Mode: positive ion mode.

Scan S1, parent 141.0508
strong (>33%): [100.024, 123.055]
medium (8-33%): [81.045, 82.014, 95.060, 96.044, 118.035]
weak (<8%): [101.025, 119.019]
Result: Likely magnesium adduct ion: MgC4H9N2O2+. This scan alone may not settle the call. (p = 0.75). Retention 0.2 min.

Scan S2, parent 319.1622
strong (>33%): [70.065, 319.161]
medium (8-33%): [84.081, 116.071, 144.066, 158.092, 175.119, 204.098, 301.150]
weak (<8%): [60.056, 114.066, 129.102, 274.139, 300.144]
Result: C12H23N4O6+; most likely C12H22N4O6 as [M+H]+. No structure assigned. (p = 0.75). Retention 0.2 min.
Fragment ions: 319.161: precursor; 301.150: C12H21N4O5+ (H2O lost); 300.144: C12H20N4O5+•; 274.139: C11H20N3O5+ (CH3NO lost); 204.098: C7H14N3O4+; 175.119: C6H15N4O2+; 158.092: C6H12N3O2+; 144.066: C6H10NO3+; 129.102: C6H13N2O+; 116.071: C5H10NO2+; 114.066: C4H8N3O+; 84.081: C5H10N+; 70.065: C4H8N+

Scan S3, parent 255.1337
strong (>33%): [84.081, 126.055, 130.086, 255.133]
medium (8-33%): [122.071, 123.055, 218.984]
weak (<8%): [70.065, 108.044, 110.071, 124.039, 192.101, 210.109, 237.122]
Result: C12H19N2O4+; most likely C12H18N2O4 as [M+H]+. No structure assigned. Class: Carboxylic acids and derivatives. (p = 0.82). Retention 0.3 min.
Fragment ions: 255.133: precursor; 130.086: C6H12NO2+; 126.055: C6H8NO2+; 124.039: C6H6NO2+; 123.055: C6H7N2O+; 108.044: C6H6NO+; 84.081: C5H10N+; 70.065: C4H8N+
Candidates for C12H18N2O4 [M+H]+, with the chance of each: Pyridosine, Cc1cc(=O)c(O)cn1CCCCC(N)C(=O)O, p=0.08; Furosine, NC(CCCCNCC(=O)c1ccco1)C(=O)O, p=0.06; not listed, p=0.86

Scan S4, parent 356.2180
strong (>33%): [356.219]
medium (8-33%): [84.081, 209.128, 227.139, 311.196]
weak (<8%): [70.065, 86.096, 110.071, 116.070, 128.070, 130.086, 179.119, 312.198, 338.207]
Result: C17H30N3O5+; most likely C17H29N3O5 as [M+H]+. No structure assigned. Class: Carboxylic acids and derivatives. (p = 0.77). Retention 0.3 min.
Fragment ions: 356.219: precursor; 338.207: C17H28N3O4+ (H2O lost); 311.196: C16H27N2O4+ (CH3NO lost); 227.139: C11H19N2O3+; 209.128: C11H17N2O2+; 179.119: C10H15N2O+; 130.086: C6H12NO2+; 128.070: C6H10NO2+; 116.070: C5H10NO2+; 110.071: C5H8N3+; 86.096: C5H12N+; 84.081: C5H10N+; 70.065: C4H8N+
Candidates for C17H29N3O5 [M+H]+, with the chance of each: NC(CCCCN=C1CNCC(CC=CCC(=O)O)C1CO)C(=O)O (in silico), p=0.15; not listed, p=0.85

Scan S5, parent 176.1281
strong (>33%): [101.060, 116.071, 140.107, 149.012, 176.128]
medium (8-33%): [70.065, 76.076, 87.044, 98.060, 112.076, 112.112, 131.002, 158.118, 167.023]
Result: C8H18NO3+; most likely C8H17NO3 as [M+H]+. No structure assigned. (p = 0.99). Retention 0.3 min.
Fragment ions: 176.128: precursor; 158.118: C8H16NO2+ (H2O lost); 140.107: C8H14NO+ (2 H2O lost); 116.071: C5H10NO2+ (C3H8O lost); 112.112: C7H14N+ (CH2O2 + H2O lost); 112.076: C6H10NO+ (C2H8O2 lost); 101.060: C5H9O2+ (C3H9NO lost); 98.060: C5H8NO+ (C3H10O2 lost); 87.044: C4H7O2+ (C4H11NO lost); 76.076: C3H10NO+; 70.065: C4H8N+

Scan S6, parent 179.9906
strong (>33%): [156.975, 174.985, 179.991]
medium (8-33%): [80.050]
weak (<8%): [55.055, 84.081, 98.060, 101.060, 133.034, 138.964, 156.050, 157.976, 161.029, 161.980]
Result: Likely inorganic or metal-containing ion. (p = 0.80). Retention 0.3 min.

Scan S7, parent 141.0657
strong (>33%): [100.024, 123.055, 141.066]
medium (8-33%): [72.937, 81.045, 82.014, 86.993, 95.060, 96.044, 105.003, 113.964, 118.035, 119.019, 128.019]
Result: C6H9N2O2+; most likely C6H8N2O2 as [M+H]+. No structure assigned. Retention 0.3 min.

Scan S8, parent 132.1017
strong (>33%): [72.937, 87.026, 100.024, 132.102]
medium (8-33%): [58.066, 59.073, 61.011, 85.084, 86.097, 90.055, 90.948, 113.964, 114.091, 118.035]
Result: C6H14NO2+; most likely C6H13NO2 as [M+H]+. No structure assigned. Retention 0.3 min.

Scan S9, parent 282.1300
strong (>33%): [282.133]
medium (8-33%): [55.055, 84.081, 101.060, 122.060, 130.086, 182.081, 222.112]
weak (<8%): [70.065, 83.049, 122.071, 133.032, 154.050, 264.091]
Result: C14H20NO5+; most likely C14H19NO5 as [M+H]+. No structure assigned. (p = 0.72). Retention 0.3 min.
Fragment ions: 282.133: precursor; 222.112: C12H16NO3+ (C2H4O2 lost); 182.081: C9H12NO3+; 154.050: C7H8NO3+; 130.086: C6H12NO2+; 122.060: C7H8NO+; 101.060: C5H9O2+; 84.081: C5H10N+; 83.049: C5H7O+; 70.065: C4H8N+; 55.055: C4H7+

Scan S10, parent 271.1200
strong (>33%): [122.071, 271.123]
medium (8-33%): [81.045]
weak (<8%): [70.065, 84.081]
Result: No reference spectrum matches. No confident formula. Low-mass fragments fit 84.081 C5H10N+, 81.045 C4H5N2+, 70.065 C4H8N+. Retention 0.3 min.

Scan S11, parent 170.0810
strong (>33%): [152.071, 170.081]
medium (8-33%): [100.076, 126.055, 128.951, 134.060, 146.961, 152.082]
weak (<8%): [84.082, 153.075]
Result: Likely pyridoxine, Cc1ncc(CO)c(CO)c1O (C8H11NO3, [M+H]+). (p = 0.76). Retention 0.3 min.
Fragment ions: 170.081: precursor; 152.071: C8H10NO2+ (H2O lost); 134.060: C8H8NO+ (2 H2O lost); 126.055: C6H8NO2+ (C2H4O lost); 100.076: C5H10NO+ (C3H2O2 lost); 84.082: C5H10N+ (C3H2O3 lost)
Candidates for C8H11NO3 [M+H]+, with the chance of each: pyridoxine, Cc1ncc(CO)c(CO)c1O, p=0.76; not listed, p=0.24

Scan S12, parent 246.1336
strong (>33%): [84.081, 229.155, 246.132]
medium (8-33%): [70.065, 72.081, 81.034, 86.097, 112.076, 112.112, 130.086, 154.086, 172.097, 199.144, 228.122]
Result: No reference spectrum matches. No confident formula. Losses from the precursor: C6H10O5 to 84.081. Low-mass fragments fit 172.097 C8H14NO3+, 130.086 C6H12NO2+, 112.112 C7H14N+, 86.097 C5H12N+, 84.081 C5H10N+, 81.034 C5H5O+, 72.081 C4H10N+, 70.065 C4H8N+. Possible markers: 84.081 (lysine or pipecolate immonium), 70.065 (proline immonium). Retention 0.3 min.

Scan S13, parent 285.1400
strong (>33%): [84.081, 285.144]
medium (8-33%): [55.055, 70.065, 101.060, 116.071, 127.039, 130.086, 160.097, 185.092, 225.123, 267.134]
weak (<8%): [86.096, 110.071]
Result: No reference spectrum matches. No confident formula. Low-mass fragments fit 116.071 C5H10NO2+, 84.081 C5H10N+, 70.065 C4H8N+, 55.055 C4H7+. Possible markers: 84.081 (lysine or pipecolate immonium), 70.065 (proline immonium). Retention 0.3 min.

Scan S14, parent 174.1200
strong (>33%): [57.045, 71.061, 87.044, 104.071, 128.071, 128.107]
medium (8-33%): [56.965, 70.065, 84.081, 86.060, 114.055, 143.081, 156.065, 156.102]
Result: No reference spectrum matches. No confident formula. Retention 0.3 min.

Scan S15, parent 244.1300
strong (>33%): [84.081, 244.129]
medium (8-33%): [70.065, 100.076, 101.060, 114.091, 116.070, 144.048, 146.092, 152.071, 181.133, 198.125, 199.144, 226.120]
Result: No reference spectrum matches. Tentative formulas, best first: C10H18N3O4+, score 0.53. The first would be C10H17N3O4 as [M+H]+. Under C10H18N3O4+: assigned ions: 198.125 C9H16N3O2+, 152.071 C8H10NO2+, 146.092 C5H12N3O2+, 116.070 C5H10NO2+, 114.091 C6H12NO+, 101.060 C5H9O2+, 100.076 C5H10NO+, 84.081 C5H10N+, 70.065 C4H8N+. Losses from the precursor: H2O to 226.120, CH2O2 to 198.125. Retention 0.4 min.

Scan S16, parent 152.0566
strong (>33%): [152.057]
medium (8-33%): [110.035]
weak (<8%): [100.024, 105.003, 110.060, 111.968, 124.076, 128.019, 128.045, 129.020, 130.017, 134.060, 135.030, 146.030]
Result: The ion is C5H6N5O+. Retention 0.4 min.

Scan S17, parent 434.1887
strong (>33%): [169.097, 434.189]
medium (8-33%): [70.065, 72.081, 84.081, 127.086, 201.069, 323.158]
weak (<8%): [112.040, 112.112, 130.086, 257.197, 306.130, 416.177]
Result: C17H32N5O4S2+; most likely C17H31N5O4S2 as [M+H]+. No structure assigned. Class: Carboxylic acids and derivatives. (p = 0.86). Retention 0.4 min.
Fragment ions: 434.189: precursor; 416.177: C17H30N5O3S2+ (H2O lost); 323.158: C12H27N4O2S2+; 306.130: C12H24N3O2S2+; 257.197: C12H25N4O2+; 169.097: C8H13N2O2+; 130.086: C6H12NO2+; 127.086: C6H11N2O+; 112.112: C7H14N+; 112.040: C5H6NO2+; 84.081: C5H10N+; 72.081: C4H10N+; 70.065: C4H8N+

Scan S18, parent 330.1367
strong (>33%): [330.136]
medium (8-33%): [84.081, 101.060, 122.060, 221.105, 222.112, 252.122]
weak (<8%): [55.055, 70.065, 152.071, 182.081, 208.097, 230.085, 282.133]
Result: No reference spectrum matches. Tentative formulas, best first: C15H24NO5S+, score 0.68. The first would be C15H23NO5S as [M+H]+. Under C15H24NO5S+: fragment formulas: 282.133 C14H20NO5+, 252.122 C13H18NO4+, 230.085 C10H16NO3S+, 222.112 C12H16NO3+, 208.097 C11H14NO3+, 182.081 C9H12NO3+, 152.071 C8H10NO2+, 122.060 C7H8NO+, 101.060 C5H9O2+, 84.081 C5H10N+, 70.065 C4H8N+, 55.055 C4H7+. Losses from the precursor: CH4S to 282.133. Retention 0.4 min.

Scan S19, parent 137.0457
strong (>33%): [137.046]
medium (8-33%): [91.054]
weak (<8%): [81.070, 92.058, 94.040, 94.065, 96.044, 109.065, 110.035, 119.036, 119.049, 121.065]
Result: The ion is C5H5N4O+. Retention 0.4 min.

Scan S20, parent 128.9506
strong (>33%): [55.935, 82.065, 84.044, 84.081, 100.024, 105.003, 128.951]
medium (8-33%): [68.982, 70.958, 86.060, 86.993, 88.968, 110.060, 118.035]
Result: Likely iron adduct ion: FeC2H3NO2+. This scan alone may not settle the call. (p = 0.95). Retention 0.4 min.

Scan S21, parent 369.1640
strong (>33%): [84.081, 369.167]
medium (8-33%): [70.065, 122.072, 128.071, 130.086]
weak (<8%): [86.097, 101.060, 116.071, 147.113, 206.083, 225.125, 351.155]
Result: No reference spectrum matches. Tentative formulas, best first: C17H25N2O7+, score 0.71. The first would be C17H24N2O7 as [M+H]+. Under C17H25N2O7+: peaks explained: 351.155 C17H23N2O6+, 147.113 C6H15N2O2+, 130.086 C6H12NO2+, 128.071 C6H10NO2+, 116.071 C5H10NO2+, 101.060 C5H9O2+, 86.097 C5H12N+, 84.081 C5H10N+, 70.065 C4H8N+. Retention 0.4 min.

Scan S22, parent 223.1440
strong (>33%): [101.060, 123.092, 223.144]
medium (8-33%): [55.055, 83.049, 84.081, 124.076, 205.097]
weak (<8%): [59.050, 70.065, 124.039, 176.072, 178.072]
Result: Tentative composition C12H19N2O2+. (p = 0.64). Retention 0.4 min.
Fragment ions: 223.144: precursor; 124.076: C7H10NO+ (C5H9NO lost); 124.039: C6H6NO2+ (C6H13N lost); 123.092: C7H11N2+; 101.060: C5H9O2+; 84.081: C5H10N+; 83.049: C5H7O+; 70.065: C4H8N+; 59.050: C3H7O+; 55.055: C4H7+

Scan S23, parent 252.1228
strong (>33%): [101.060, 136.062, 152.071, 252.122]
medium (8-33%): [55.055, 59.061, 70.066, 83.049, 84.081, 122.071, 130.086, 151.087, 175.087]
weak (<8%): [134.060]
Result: The ion is C13H18NO4+. (p = 0.99). Retention 0.4 min.
Fragment ions: 252.122: precursor; 152.071: C8H10NO2+; 134.060: C8H8NO+; 130.086: C6H12NO2+; 101.060: C5H9O2+; 84.081: C5H10N+; 83.049: C5H7O+; 70.066: C4H8N+; 55.055: C4H7+

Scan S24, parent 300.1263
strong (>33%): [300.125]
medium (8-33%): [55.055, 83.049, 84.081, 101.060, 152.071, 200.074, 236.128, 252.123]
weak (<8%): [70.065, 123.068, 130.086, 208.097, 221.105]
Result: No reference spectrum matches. Tentative formulas, best first: C14H22NO4S+, score 0.66. The first would be C14H21NO4S as [M+H]+. Under C14H22NO4S+: assigned ions: 252.123 C13H18NO4+, 236.128 C13H18NO3+, 208.097 C11H14NO3+, 200.074 C9H14NO2S+, 152.071 C8H10NO2+, 130.086 C6H12NO2+, 101.060 C5H9O2+, 84.081 C5H10N+, 83.049 C5H7O+, 70.065 C4H8N+, 55.055 C4H7+. Losses from the precursor: CH4S to 252.123. Retention 0.4 min.

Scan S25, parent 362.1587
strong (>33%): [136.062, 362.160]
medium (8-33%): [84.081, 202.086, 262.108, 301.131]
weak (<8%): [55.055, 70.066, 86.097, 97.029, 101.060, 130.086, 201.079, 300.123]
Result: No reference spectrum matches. No confident formula. Low-mass fragments fit 130.086 C6H12NO2+, 101.060 C5H9O2+, 97.029 C5H5O2+, 86.097 C5H12N+, 84.081 C5H10N+, 70.066 C4H8N+, 55.055 C4H7+. Possible markers: 84.081 (lysine or pipecolate immonium). Retention 0.4 min.

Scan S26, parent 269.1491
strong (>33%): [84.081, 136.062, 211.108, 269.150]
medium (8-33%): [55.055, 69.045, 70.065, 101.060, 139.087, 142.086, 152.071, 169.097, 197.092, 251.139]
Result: Tentative composition C13H21N2O4+. (p = 0.78). Retention 0.4 min.
Fragment ions: 269.150: precursor; 251.139: C13H19N2O3+ (H2O lost); 211.108: C10H15N2O3+ (C3H6O lost); 197.092: C9H13N2O3+ (C4H8O lost); 169.097: C8H13N2O2+; 152.071: C8H10NO2+; 142.086: C7H12NO2+; 139.087: C7H11N2O+; 101.060: C5H9O2+; 84.081: C5H10N+; 70.065: C4H8N+; 69.045: C3H5N2+; 55.055: C4H7+

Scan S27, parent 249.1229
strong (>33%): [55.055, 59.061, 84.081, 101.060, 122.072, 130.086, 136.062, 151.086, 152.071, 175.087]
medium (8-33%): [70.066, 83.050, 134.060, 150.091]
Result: Tentative composition C13H17N2O3+. This scan alone may not settle the call. (p = 0.80). Retention 0.4 min.
Fragment ions: 175.087: C10H11N2O+ (C3H6O2 lost); 152.071: C8H10NO2+ (C5H7NO lost); 151.086: C8H11N2O+ (C5H6O2 lost); 150.091: C9H12NO+ (C4H5NO2 lost); 134.060: C8H8NO+; 130.086: C6H12NO2+; 122.072: C8H10O+•; 101.060: C5H9O2+; 84.081: C5H10N+; 83.050: C5H7O+; 70.066: C4H8N+; 59.061: C2H7N2+; 55.055: C4H7+

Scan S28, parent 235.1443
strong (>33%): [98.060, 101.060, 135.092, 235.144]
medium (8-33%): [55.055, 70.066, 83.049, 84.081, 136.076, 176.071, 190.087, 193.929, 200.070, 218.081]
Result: Tentative composition C13H19N2O2+. This spectrum alone may not be enough to confirm it. (p = 0.79). Retention 0.5 min.
Fragment ions: 235.144: precursor; 176.071: C10H10NO2+ (C3H9N lost); 136.076: C8H10NO+ (C5H9NO lost); 135.092: C8H11N2+; 101.060: C5H9O2+; 98.060: C5H8NO+; 84.081: C5H10N+; 83.049: C5H7O+; 70.066: C4H8N+; 55.055: C4H7+

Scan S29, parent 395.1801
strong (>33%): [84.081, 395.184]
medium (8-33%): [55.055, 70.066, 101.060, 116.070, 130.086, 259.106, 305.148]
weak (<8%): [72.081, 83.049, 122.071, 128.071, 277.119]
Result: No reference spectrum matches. Tentative formulas, best first: C19H27N2O7+, score 0.42. Low-mass fragments fit 130.086 C6H12NO2+, 116.070 C5H10NO2+, 84.081 C5H10N+, 83.049 C5H7O+, 72.081 C4H10N+, 70.066 C4H8N+, 55.055 C4H7+. Possible markers: 84.081 (lysine or pipecolate immonium), 70.066 (proline immonium). Retention 0.5 min.

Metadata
Species: Rattus norvegicus
Instrument: Q Exactive
Preparation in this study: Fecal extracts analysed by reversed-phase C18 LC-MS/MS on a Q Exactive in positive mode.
Treatment: prebiotic diet
Material: feces
Data set: ONR Primary - Rat - fecal
